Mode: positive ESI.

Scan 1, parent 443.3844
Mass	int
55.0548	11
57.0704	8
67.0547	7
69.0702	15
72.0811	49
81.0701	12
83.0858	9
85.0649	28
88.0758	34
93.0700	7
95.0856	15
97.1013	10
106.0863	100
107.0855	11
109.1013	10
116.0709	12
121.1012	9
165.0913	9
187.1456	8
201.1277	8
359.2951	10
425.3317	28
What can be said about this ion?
Tentative formulas, best first: C25H51N2O4+, score 0.68. If right, neutral C25H50N2O4, [M+H]+. Assuming C25H51N2O4+: main product ions: 201.1277 C14H17O+, 165.0913 C10H13O2+, 121.1012 C9H13+, 116.0709 C5H10NO2+, 109.1013 C8H13+, 107.0855 C8H11+, 106.0863 C4H12NO2+, 97.1013 C7H13+, 95.0856 C7H11+, 93.0700 C7H9+, 88.0758 C4H10NO+, 85.0649 C5H9O+, 83.0858 C6H11+, 81.0701 C6H9+, 72.0811 C4H10N+, 69.0702 C5H9+, 67.0547 C5H7+, 57.0704 C4H9+, 55.0548 C4H7+. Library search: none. RT 7.3 min.

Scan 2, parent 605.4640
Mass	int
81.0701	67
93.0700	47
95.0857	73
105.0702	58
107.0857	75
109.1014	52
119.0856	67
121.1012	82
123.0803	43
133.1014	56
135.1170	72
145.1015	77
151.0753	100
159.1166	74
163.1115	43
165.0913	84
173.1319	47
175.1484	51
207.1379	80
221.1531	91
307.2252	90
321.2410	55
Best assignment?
Fragments with one fitting formula: 165.0913 C10H13O2+, 163.1115 C11H15O+, 159.1166 C12H15+, 145.1015 C11H13+, 135.1170 C10H15+, 133.1014 C10H13+, 123.0803 C8H11O+, 121.1012 C9H13+, 119.0856 C9H11+, 109.1014 C8H13+, 107.0857 C8H11+, 105.0702 C8H9+, 95.0857 C7H11+, 93.0700 C7H9+, 81.0701 C6H9+. Tentative formulas, best first: C34H61N4O5+, score 0.31. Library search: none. RT 8.9 min.

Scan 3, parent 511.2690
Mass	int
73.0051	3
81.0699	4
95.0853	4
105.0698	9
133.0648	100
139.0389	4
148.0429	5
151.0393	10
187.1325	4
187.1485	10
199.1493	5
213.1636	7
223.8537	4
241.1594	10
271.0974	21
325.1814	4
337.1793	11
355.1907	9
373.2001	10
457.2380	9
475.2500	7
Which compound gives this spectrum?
Tentative formulas, best first: C30H39O7+, score 0.79. Assuming C30H39O7+: assigned ions: 457.2380 C30H33O4+, 373.2001 C22H29O5+, 355.1907 C22H27O4+, 337.1793 C22H25O3+, 271.0974 C16H15O4+, 241.1594 C17H21O+, 213.1636 C16H21+, 187.1485 C14H19+, 187.1325 C10H19O3+, 151.0393 C8H7O3+, 133.0648 C9H9O+, 105.0698 C8H9+, 95.0853 C7H11+. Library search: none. RT 5.1 min.

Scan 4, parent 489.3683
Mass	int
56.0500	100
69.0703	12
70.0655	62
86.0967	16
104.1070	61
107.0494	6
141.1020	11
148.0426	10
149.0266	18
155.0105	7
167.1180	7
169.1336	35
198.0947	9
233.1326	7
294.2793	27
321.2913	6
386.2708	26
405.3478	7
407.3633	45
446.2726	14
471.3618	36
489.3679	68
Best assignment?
Tentative composition C29H49N2O4+. RT 7.1 min.
Fragment ions: 56.0500 = C3H6N+; 69.0703 = C5H9+; 70.0655 = C4H8N+; 86.0967 = C5H12N+; 104.1070 = C5H14NO+; 107.0494 = C7H7O+; 141.1020 = C7H13N2O+; 167.1180 = C9H15N2O+; 169.1336 = C9H17N2O+; 233.1326 = C18H17+; 294.2793 = C19H36NO+; 321.2913 = C20H37N2O+; 405.3478 = C25H45N2O2+ (C4H4O2 lost); 407.3633 = C25H47N2O2+ (C4H2O2 lost); 489.3679 = precursor

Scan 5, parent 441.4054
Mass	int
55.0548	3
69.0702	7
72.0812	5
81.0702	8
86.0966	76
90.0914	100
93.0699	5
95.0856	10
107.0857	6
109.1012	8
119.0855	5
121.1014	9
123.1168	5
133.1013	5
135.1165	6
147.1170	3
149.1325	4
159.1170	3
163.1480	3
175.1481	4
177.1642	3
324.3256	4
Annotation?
Tentative composition C26H53N2O3+. RT 8.1 min.
Fragment ions: 69.0702 = C5H9+; 72.0812 = C4H10N+; 81.0702 = C6H9+; 86.0966 = C5H12N+; 90.0914 = C4H12NO+; 93.0699 = C7H9+; 95.0856 = C7H11+; 107.0857 = C8H11+; 109.1012 = C8H13+; 119.0855 = C9H11+; 121.1014 = C9H13+; 123.1168 = C9H15+; 133.1013 = C10H13+; 135.1165 = C10H15+; 175.1481 = C13H19+

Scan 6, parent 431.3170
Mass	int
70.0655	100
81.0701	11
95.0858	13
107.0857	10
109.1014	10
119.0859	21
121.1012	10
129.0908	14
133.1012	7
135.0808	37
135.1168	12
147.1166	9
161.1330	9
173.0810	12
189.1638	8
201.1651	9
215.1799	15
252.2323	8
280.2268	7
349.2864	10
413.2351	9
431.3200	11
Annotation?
Fragments with one fitting formula: 173.0810 C8H13O4+, 161.1330 C12H17+, 147.1166 C11H15+, 135.1168 C10H15+, 135.0808 C9H11O+, 133.1012 C10H13+, 129.0908 C7H13O2+, 121.1012 C9H13+, 119.0859 C9H11+, 109.1014 C8H13+, 107.0857 C8H11+, 95.0858 C7H11+, 81.0701 C6H9+, 70.0655 C4H8N+. No confident formula. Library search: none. RT 5.4 min.

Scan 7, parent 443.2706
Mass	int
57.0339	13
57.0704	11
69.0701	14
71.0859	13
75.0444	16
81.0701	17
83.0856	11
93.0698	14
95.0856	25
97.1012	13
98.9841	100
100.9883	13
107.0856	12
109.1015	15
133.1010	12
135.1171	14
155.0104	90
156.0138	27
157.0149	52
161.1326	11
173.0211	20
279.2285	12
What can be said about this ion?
Fragments with one fitting formula: 161.1326 C12H17+, 135.1171 C10H15+, 133.1010 C10H13+, 109.1015 C8H13+, 107.0856 C8H11+, 97.1012 C7H13+, 95.0856 C7H11+, 93.0698 C7H9+, 83.0856 C6H11+, 81.0701 C6H9+, 75.0444 C3H7O2+, 71.0859 C5H11+, 69.0701 C5H9+, 57.0704 C4H9+, 57.0339 C3H5O+. No confident formula. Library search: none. RT 5.9 min.

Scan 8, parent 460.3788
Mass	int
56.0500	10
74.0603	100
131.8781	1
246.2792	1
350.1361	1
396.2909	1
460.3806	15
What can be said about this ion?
Tentative composition C29H50NO3+. RT 5.2 min.
Fragment ions: 56.0500 = C3H6N+; 74.0603 = C3H8NO+; 460.3806 = precursor

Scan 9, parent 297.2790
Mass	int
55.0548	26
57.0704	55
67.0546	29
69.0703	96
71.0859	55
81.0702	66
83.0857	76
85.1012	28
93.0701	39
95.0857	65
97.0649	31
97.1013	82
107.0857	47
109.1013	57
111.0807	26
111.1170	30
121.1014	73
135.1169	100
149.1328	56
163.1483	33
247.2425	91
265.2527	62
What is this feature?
Tentatively the lipid FA 18:1 methyl ester (C19H36O2, [M+H]+). RT 9.2 min.
Fragment ions: 55.0548 = C4H7+; 57.0704 = C4H9+; 67.0546 = C5H7+; 69.0703 = C5H9+; 71.0859 = C5H11+; 81.0702 = C6H9+; 83.0857 = C6H11+; 85.1012 = C6H13+; 93.0701 = C7H9+; 95.0857 = C7H11+; 97.0649 = C6H9O+; 97.1013 = C7H13+; 107.0857 = C8H11+; 109.1013 = C8H13+; 111.0807 = C7H11O+; 111.1170 = C8H15+; 121.1014 = C9H13+; 135.1169 = C10H15+; 149.1328 = C11H17+; 163.1483 = C12H19+; 247.2425 = C18H31+ (CH6O2 lost); 265.2527 = C18H33O+ (CH4O lost)

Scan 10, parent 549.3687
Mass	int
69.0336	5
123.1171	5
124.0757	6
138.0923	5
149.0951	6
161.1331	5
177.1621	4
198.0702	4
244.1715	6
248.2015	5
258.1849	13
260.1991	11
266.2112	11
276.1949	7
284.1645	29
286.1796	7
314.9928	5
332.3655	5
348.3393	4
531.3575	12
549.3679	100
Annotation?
Tentative composition C34H49N2O4+. RT 5.3 min.
Fragment ions: 69.0336 = C4H5O+; 123.1171 = C9H15+; 124.0757 = C7H10NO+; 138.0923 = C8H12NO+; 161.1331 = C12H17+; 248.2015 = C16H26NO+; 258.1849 = C17H24NO+; 266.2112 = C16H28NO2+; 284.1645 = C18H22NO2+; 286.1796 = C18H24NO2+; 531.3575 = C34H47N2O3+ (H2O lost); 549.3679 = precursor

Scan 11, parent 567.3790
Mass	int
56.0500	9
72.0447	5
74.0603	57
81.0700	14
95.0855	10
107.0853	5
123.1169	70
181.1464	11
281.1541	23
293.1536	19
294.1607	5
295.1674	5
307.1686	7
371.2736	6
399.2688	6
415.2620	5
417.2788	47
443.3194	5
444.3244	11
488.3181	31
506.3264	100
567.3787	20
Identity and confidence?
Tentative composition C34H51N2O5+. RT 5.8 min.
Fragment ions: 56.0500 = C3H6N+; 72.0447 = C3H6NO+; 74.0603 = C3H8NO+; 81.0700 = C6H9+; 95.0855 = C7H11+; 107.0853 = C8H11+; 123.1169 = C9H15+; 281.1541 = C19H21O2+; 293.1536 = C20H21O2+; 307.1686 = C21H23O2+; 371.2736 = C28H35+; 417.2788 = C29H37O2+; 444.3244 = C28H44O4+•; 506.3264 = C32H44NO4+ (C2H7NO lost); 567.3787 = precursor

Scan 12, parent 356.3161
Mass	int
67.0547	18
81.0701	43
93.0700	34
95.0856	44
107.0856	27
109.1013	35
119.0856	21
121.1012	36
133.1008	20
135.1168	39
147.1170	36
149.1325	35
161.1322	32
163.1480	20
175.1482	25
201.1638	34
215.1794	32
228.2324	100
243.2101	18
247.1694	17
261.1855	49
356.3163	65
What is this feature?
Tentative composition C21H42NO3+. RT 5.3 min.
Fragment ions: 67.0547 = C5H7+; 81.0701 = C6H9+; 93.0700 = C7H9+; 95.0856 = C7H11+; 107.0856 = C8H11+; 109.1013 = C8H13+; 119.0856 = C9H11+; 121.1012 = C9H13+; 133.1008 = C10H13+; 135.1168 = C10H15+; 147.1170 = C11H15+; 149.1325 = C11H17+; 161.1322 = C12H17+; 163.1480 = C12H19+; 175.1482 = C13H19+; 228.2324 = C14H30NO+; 243.2101 = C18H27+; 356.3163 = precursor

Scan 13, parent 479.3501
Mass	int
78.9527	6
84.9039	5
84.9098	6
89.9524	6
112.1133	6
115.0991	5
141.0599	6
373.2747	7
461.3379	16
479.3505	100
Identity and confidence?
Tentative composition C30H48NaO3+. RT 8.4 min.

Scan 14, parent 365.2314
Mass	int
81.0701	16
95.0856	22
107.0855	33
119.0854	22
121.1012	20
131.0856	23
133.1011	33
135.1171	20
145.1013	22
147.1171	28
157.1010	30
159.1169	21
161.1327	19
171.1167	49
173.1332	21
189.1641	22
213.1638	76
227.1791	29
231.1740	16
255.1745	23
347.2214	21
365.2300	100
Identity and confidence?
Precursor loses H2O to 347.2214. Tentative formulas, best first: C21H33O5+, score 0.87. Assuming C21H33O5+: peaks explained: 347.2214 C21H31O4+, 255.1745 C18H23O+, 231.1740 C16H23O+, 227.1791 C17H23+, 213.1638 C16H21+, 189.1641 C14H21+, 173.1332 C13H17+, 171.1167 C13H15+, 161.1327 C12H17+, 159.1169 C12H15+, 157.1010 C12H13+, 147.1171 C11H15+, 145.1013 C11H13+, 135.1171 C10H15+, 133.1011 C10H13+, 131.0856 C10H11+, 121.1012 C9H13+, 119.0854 C9H11+, 107.0855 C8H11+, 95.0856 C7H11+, 81.0701 C6H9+. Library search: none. RT 6.0 min.

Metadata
Source given for the study: environmental samples
Mass spectrometer: Q Exactive
Method: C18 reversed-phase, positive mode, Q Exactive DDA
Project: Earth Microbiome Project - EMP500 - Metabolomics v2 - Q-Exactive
